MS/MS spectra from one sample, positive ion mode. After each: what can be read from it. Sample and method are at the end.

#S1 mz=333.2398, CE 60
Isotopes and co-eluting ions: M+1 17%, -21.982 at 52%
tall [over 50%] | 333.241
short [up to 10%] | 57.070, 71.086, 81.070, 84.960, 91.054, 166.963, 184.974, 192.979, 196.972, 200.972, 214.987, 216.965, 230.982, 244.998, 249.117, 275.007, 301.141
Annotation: Composition C19H34NaO3+; not identified further. Another ion of the same compound would help confirm this. Retention time: 10.4 min.

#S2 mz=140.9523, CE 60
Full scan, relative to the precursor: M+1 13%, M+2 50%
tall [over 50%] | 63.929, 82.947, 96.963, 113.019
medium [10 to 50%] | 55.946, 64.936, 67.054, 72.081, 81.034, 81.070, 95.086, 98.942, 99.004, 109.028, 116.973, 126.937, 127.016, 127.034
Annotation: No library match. No formula scored well. Neutral losses: C2H2O to 98.942, CO2 to 96.963. Retention time: 10.4 min.

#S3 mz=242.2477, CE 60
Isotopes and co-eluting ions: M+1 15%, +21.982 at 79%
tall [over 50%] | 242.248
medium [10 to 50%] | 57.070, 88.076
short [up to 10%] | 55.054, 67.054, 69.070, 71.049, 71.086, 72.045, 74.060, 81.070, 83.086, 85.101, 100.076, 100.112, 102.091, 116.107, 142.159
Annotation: [M+H]+ of C15H31NO; a weak lead is Pentadecanamide, CCCCCCCCCCCCCCC(N)=O or something close to it. Class: Fatty Acyls. Confidence 0.53. Retention time: 10.4 min.
Annotated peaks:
  55.054 C4H7+
  57.070 C4H9+
  67.054 C5H7+
  69.070 C5H9+
  71.049 C4H7O+
  71.086 C5H11+
  72.045 C3H6NO+
  74.060 C3H8NO+
  81.070 C6H9+
  83.086 C6H11+
  85.101 C6H13+
  88.076 C4H10NO+
  100.076 C5H10NO+
  100.112 C6H14N+
  102.091 C5H12NO+
  116.107 C6H14NO+
  142.159 C9H20N+
  242.248 C15H32NO+ precursor
Chance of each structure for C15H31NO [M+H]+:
  29% Pentadecanamide, CCCCCCCCCCCCCCC(N)=O
  71% something else

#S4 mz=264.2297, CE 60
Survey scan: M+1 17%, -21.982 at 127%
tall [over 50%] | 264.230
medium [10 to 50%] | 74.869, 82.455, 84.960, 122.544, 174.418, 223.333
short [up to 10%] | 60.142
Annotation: Composition C15H31NNaO+; not identified further. Another ion of the same compound would help confirm this. Retention time: 10.4 min.

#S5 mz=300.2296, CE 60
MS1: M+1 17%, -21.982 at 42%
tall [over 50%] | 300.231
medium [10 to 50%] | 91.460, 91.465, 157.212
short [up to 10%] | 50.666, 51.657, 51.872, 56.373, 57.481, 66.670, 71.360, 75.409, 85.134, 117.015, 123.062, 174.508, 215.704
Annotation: Composition C18H31NNaO+; not identified further. Another ion of the same compound would help confirm this. Retention time: 10.4 min.

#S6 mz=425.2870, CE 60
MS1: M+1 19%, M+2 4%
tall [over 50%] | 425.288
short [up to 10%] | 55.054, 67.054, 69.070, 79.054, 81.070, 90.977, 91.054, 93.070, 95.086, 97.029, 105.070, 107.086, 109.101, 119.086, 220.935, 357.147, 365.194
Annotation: Ion formula probably C22H42NaO6+. Confidence 0.76. Retention time: 10.4 min.
Annotated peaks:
  55.054 C4H7+
  67.054 C5H7+
  69.070 C5H9+
  79.054 C6H7+
  81.070 C6H9+
  91.054 C7H7+
  93.070 C7H9+
  95.086 C7H11+
  97.029 C5H5O2+
  105.070 C8H9+
  107.086 C8H11+
  109.101 C8H13+
  119.086 C9H11+
  425.288 C22H42NaO6+ precursor

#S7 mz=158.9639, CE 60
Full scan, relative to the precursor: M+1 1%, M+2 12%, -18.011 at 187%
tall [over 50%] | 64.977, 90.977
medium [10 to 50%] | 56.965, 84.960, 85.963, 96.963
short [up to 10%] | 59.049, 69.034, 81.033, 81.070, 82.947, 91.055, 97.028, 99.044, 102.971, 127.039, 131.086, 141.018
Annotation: Likely inorganic or metal-containing ion. A better scan would help confirm this. Confidence 0.78. Retention time: 10.4 min.

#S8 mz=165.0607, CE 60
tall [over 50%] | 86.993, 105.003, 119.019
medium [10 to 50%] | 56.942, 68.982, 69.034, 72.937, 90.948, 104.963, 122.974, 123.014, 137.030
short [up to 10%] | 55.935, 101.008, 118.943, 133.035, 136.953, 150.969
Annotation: Likely magnesium adduct ion: MgC4H13O5+. Confidence 0.82. The spectrum may be mixed. Retention time: 10.4 min.

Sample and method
Species: Cormus domestica
Acquired on: Thermo Q Exactive Orbitrap
Sample: method: positive mode, data-dependent top5 MS2; extract: ethanol:water 4:1; time: T2 (ripening stage 2); material: fruit; chromatography: Reversed phase; ACQUITY UPLC BEH C18 (100 x 2.1mm,1.7um)
Dataset: Metabolomics analysis of Cormus domestica (L.) fruits and the valorisation of an ethnobotanical heritage of culinary and medicinal uses in Italy
